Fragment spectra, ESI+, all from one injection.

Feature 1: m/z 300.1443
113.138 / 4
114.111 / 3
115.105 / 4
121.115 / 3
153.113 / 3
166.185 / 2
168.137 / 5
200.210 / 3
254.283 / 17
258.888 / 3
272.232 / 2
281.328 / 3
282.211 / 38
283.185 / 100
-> Tentative composition C14H22NO6+. A better scan would help confirm this. Some main peaks are unassigned, so the spectrum may be mixed. It comes off at 242 s.

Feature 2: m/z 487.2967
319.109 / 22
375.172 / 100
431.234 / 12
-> Tentatively CC(C)(C)c1cc2c(c(C(C)(C)C)c1)OP(=O)(O)Oc1c(cc(C(C)(C)C)cc1C(C)(C)C)C2 (C29H43O4P, [M+H]+). Likely class: Organic phosphoric acids and derivatives. It comes off at 296 s.
Peak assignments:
- m/z 431.234 C25H36O4P+ (C4H8 lost)
- m/z 375.172 C21H28O4P+ (C8H16 lost)
- m/z 319.109 C17H20O4P+ (C12H24 lost)
Possible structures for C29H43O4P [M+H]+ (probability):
- 54% CC(C)(C)c1cc2c(c(C(C)(C)C)c1)OP(=O)(O)Oc1c(cc(C(C)(C)C)cc1C(C)(C)C)C2
- 4% CC(C)(C)c1ccc2c(C(C)(C)C)c1Cc1c(C(C)(C)C)ccc(c1C(C)(C)C)OP(=O)(O)O2
- 4% COP1(=O)Oc2c(cc(C(C)(C)C)cc2C(C)(C)C)-c2cc(C(C)(C)C)cc(C(C)(C)C)c2O1
- 4% CC(C)(C)c1cc2c(c(C(C)(C)C)c1)Cc1c(cc(C(C)(C)C)cc1C(C)(C)C)OP(=O)(O)O2
- 34% none of these

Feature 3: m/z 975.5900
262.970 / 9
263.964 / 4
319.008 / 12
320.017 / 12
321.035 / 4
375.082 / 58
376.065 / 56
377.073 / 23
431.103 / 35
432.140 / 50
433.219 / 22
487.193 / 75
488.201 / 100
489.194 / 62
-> Tentative composition C58H87O8P2+. The selected precursor is its M+2 isotope peak. It comes off at 360 s.

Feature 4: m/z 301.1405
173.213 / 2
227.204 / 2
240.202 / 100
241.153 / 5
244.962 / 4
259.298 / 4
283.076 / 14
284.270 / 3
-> Composition C16H22NaO4+; not identified further. This ion alone may not settle the call. It comes off at 386 s.

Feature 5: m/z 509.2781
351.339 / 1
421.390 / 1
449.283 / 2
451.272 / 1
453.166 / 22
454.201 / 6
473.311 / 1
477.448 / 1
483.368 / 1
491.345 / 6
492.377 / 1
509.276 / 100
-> Composition C29H43NaO4P+; not identified further. This ion alone may not settle the call. It comes off at 369 s.

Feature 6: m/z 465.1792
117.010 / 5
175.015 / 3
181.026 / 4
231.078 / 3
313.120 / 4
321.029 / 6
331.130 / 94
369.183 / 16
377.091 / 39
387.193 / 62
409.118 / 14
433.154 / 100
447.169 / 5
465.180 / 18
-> Precursor loses CH4O to 433.154, C4H8 to 409.118. Tentative formulas, best first: C20H35O8P2+, score 0.81. Top candidate: [M+H]+ of C20H34O8P2. Assuming C20H35O8P2+: peaks explained: 447.169 C20H33O7P2+, 433.154 C19H31O7P2+, 409.118 C16H27O8P2+, 377.091 C15H23O7P2+, 369.183 C19H30O5P+, 321.029 C11H15O7P2+, 313.120 C15H22O5P+, 181.026 C5H10O5P+. It comes off at 270 s.

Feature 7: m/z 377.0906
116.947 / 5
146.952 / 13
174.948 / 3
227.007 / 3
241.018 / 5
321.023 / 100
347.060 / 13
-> Probably not a sample metabolite as such: calcium adduct ion, CaC17H21O7+. A better scan would help confirm this. It comes off at 259 s.

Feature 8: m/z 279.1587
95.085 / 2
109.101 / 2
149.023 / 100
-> [M+H]+ of C16H22O4; a weak lead is Dibutyl phthalate, CCCCOC(=O)c1ccccc1C(=O)OCCCC or something close to it. It comes off at 312 s.
Peak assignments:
- m/z 149.023 C8H5O3+ (C8H18O lost)
Possible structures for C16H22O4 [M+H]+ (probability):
- 52% Dibutyl phthalate, CCCCOC(=O)c1ccccc1C(=O)OCCCC
- 7% Diisobutyl phthalate, CC(C)COC(=O)c1ccccc1C(=O)OCC(C)C
- 5% MEHP, CCCCC(CC)COC(=O)c1ccccc1C(=O)O
- 36% none of these

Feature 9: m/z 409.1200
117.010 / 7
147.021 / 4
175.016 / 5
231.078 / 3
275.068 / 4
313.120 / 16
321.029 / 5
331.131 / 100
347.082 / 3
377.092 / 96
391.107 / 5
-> Likely metal adduct ion. It comes off at 248 s.

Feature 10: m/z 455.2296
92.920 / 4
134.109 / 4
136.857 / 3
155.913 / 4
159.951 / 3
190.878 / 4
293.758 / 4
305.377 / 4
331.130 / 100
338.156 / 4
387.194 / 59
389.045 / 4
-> Tentative composition C25H27N8O+. A better scan would help confirm this. It comes off at 276 s.
Peak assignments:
- m/z 387.194 C22H23N6O+ (C3H4N2 lost)
- m/z 331.130 C18H15N6O+ (C7H12N2 lost)

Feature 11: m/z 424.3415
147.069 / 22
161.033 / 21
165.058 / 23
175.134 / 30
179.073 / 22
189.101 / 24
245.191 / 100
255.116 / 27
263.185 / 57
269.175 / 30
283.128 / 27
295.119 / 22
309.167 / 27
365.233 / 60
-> Tentative composition C25H46NO4+. It comes off at 396 s.

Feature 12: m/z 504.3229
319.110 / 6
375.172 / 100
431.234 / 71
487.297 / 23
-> Tentative composition C29H47NO4P+. It comes off at 326 s.
Peak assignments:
- m/z 487.297 C29H44O4P+ (NH3 lost)
- m/z 431.234 C25H36O4P+ (C4H11N lost)
- m/z 375.172 C21H28O4P+ (C8H19N lost)
- m/z 319.110 C17H20O4P+ (C12H27N lost)
Possible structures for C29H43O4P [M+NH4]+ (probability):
- 47% CC(C)(C)c1cc2c(c(C(C)(C)C)c1)OP(=O)(O)Oc1c(cc(C(C)(C)C)cc1C(C)(C)C)C2
- 53% none of these

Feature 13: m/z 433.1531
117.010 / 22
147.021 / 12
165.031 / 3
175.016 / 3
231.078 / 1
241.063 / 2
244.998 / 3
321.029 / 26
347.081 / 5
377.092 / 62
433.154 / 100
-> Tentative composition C19H31O7P2+. It comes off at 262 s.
Peak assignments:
- m/z 433.154 precursor
- m/z 377.092 C15H23O7P2+ (C4H8 lost)
- m/z 347.081 C14H21O6P2+ (C5H10O lost)
- m/z 321.029 C11H15O7P2+ (C8H16 lost)
- m/z 244.998 C5H11O7P2+ (C14H20 lost)
- m/z 175.016 C6H8O4P+
- m/z 165.031 C5H10O4P+
- m/z 147.021 C5H8O3P+
Possible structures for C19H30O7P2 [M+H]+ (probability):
- 16% CC(C)(C)c1ccc(OP2(=O)OCC3(COP(=O)(O)C3)CO2)c(C(C)(C)C)c1 (in silico)
- 84% none of these

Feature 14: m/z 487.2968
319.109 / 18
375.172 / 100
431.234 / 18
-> Tentatively CC(C)(C)c1cc2c(c(C(C)(C)C)c1)OP(=O)(O)Oc1c(cc(C(C)(C)C)cc1C(C)(C)C)C2 (C29H43O4P, [M+H]+). Likely class: Organic phosphoric acids and derivatives. It comes off at 389 s.
Peak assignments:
- m/z 431.234 C25H36O4P+ (C4H8 lost)
- m/z 375.172 C21H28O4P+ (C8H16 lost)
- m/z 319.109 C17H20O4P+ (C12H24 lost)
Possible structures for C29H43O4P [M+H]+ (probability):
- 54% CC(C)(C)c1cc2c(c(C(C)(C)C)c1)OP(=O)(O)Oc1c(cc(C(C)(C)C)cc1C(C)(C)C)C2
- 4% CC(C)(C)c1ccc2c(C(C)(C)C)c1Cc1c(C(C)(C)C)ccc(c1C(C)(C)C)OP(=O)(O)O2
- 4% COP1(=O)Oc2c(cc(C(C)(C)C)cc2C(C)(C)C)-c2cc(C(C)(C)C)cc(C(C)(C)C)c2O1
- 4% CC(C)(C)c1cc2c(c(C(C)(C)C)c1)Cc1c(cc(C(C)(C)C)cc1C(C)(C)C)OP(=O)(O)O2
- 34% none of these

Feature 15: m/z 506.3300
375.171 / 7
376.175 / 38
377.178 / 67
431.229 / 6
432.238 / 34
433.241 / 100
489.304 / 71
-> Precursor loses NH3 to 489.304. Tentative formulas, best first: C29H48NO4S+, score 0.20. It comes off at 332 s.

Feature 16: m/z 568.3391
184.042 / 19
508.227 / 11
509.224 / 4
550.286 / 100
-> Composition C30H51NO7P+; not identified further. A better scan would help confirm this. Some main peaks are unassigned, so the spectrum may be mixed. It comes off at 392 s.

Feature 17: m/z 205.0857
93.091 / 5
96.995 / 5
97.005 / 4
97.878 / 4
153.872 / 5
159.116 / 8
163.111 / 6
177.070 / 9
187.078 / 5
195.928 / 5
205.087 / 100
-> Tentative composition C12H13O3+. A better scan would help confirm this. It comes off at 285 s.

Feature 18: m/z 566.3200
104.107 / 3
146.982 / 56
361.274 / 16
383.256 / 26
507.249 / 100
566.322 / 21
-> Probably LPC 20:4, C28H50NO7P, as [M+Na]+. It comes off at 393 s.
Peak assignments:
- m/z 566.322 precursor
- m/z 507.249 C25H41NaO7P+ (C3H9N lost)
- m/z 361.274 C23H37O3+
- m/z 146.982 C2H5NaO4P+

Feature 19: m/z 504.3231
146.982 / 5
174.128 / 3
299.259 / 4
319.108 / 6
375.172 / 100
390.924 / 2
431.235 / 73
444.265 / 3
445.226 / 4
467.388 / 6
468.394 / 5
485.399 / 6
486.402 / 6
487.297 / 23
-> Tentative composition C29H47NO4P+. It comes off at 390 s.
Peak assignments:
- m/z 487.297 C29H44O4P+ (NH3 lost)
- m/z 431.235 C25H36O4P+ (C4H11N lost)
- m/z 375.172 C21H28O4P+ (C8H19N lost)
Possible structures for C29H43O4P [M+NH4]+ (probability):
- 47% CC(C)(C)c1cc2c(c(C(C)(C)C)c1)OP(=O)(O)Oc1c(cc(C(C)(C)C)cc1C(C)(C)C)C2
- 53% none of these

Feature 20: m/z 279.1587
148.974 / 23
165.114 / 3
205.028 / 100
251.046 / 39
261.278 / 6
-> Composition C16H23O4+; not identified further. A better scan would help confirm this. Some main peaks are unassigned, so the spectrum may be mixed. It comes off at 282 s.

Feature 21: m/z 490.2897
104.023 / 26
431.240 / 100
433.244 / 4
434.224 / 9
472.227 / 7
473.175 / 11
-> Tentative composition C22H46NNaO7P+. It comes off at 378 s.

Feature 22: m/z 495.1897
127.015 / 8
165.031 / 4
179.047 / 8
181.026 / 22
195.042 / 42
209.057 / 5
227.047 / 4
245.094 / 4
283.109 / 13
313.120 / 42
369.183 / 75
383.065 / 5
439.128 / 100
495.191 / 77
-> Precursor loses C4H8 to 439.128. Tentative formulas, best first: C21H37O9P2+, score 0.84. Top candidate: [M+H]+ of C21H36O9P2. Assuming C21H37O9P2+: main product ions: 439.128 C17H29O9P2+, 383.065 C13H21O9P2+, 369.183 C19H30O5P+, 313.120 C15H22O5P+, 283.109 C14H20O4P+, 245.094 C11H18O4P+, 227.047 C10H12O4P+, 209.057 C7H14O5P+, 195.042 C6H12O5P+, 181.026 C5H10O5P+, 179.047 C6H12O4P+, 165.031 C5H10O4P+, 127.015 C2H8O4P+. It comes off at 268 s.

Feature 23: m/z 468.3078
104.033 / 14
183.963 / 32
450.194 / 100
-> Composition C22H47NO7P+; not identified further. A better scan would help confirm this. Some main peaks are unassigned, so the spectrum may be mixed. It comes off at 371 s.

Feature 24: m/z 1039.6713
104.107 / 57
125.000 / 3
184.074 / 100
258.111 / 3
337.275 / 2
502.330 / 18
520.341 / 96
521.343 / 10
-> Tentative composition C52H101N2O14P2+. Likely class: Glycerophospholipids. It comes off at 410 s.
Peak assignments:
- m/z 184.074 C5H15NO4P+
- m/z 104.107 C5H14NO+

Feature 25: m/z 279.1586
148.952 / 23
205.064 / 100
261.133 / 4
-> Composition C16H23O4+; not identified further. A better scan would help confirm this. Some main peaks are unassigned, so the spectrum may be mixed. It comes off at 342 s.

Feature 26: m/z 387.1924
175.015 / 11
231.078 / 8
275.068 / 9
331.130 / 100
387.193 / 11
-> Precursor loses C4H8 to 331.130. Tentative formulas, best first: C19H32O6P+, score 0.60; C24H28NaO3+, score 0.10. Assuming C19H32O6P+: fragments: 331.130 C15H24O6P+, 275.068 C11H16O6P+, 231.078 C10H16O4P+, 175.015 C6H8O4P+. It comes off at 275 s.

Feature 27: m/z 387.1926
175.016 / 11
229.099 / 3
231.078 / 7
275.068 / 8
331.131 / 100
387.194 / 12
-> Tentative composition C21H27N2O5+. This ion alone may not settle the call. It comes off at 298 s.

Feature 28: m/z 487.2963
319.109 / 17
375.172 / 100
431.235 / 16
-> Tentatively CC(C)(C)c1cc2c(c(C(C)(C)C)c1)OP(=O)(O)Oc1c(cc(C(C)(C)C)cc1C(C)(C)C)C2 (C29H43O4P, [M+H]+). Likely class: Organic phosphoric acids and derivatives. It comes off at 348 s.
Peak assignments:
- m/z 431.235 C25H36O4P+ (C4H8 lost)
- m/z 375.172 C21H28O4P+ (C8H16 lost)
- m/z 319.109 C17H20O4P+ (C12H24 lost)
Possible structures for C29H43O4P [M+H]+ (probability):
- 53% CC(C)(C)c1cc2c(c(C(C)(C)C)c1)OP(=O)(O)Oc1c(cc(C(C)(C)C)cc1C(C)(C)C)C2
- 4% CC(C)(C)c1ccc2c(C(C)(C)C)c1Cc1c(C(C)(C)C)ccc(c1C(C)(C)C)OP(=O)(O)O2
- 4% COP1(=O)Oc2c(cc(C(C)(C)C)cc2C(C)(C)C)-c2cc(C(C)(C)C)cc(C(C)(C)C)c2O1
- 4% CC(C)(C)c1cc2c(c(C(C)(C)C)c1)Cc1c(cc(C(C)(C)C)cc1C(C)(C)C)OP(=O)(O)O2
- 35% none of these

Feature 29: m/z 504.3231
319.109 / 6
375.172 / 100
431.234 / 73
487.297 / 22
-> Tentative composition C29H47NO4P+. It comes off at 294 s.
Peak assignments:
- m/z 487.297 C29H44O4P+ (NH3 lost)
- m/z 431.234 C25H36O4P+ (C4H11N lost)
- m/z 375.172 C21H28O4P+ (C8H19N lost)
- m/z 319.109 C17H20O4P+ (C12H27N lost)
Possible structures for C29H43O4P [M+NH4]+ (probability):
- 47% CC(C)(C)c1cc2c(c(C(C)(C)C)c1)OP(=O)(O)Oc1c(cc(C(C)(C)C)cc1C(C)(C)C)C2
- 53% none of these

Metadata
Sample origin: Homo sapiens
Mass spectrometer: LTQ Velos ETD
Clinical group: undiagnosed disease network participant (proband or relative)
Material: blood plasma
Method: LC-MS/MS lipidomics, positive mode
Dataset: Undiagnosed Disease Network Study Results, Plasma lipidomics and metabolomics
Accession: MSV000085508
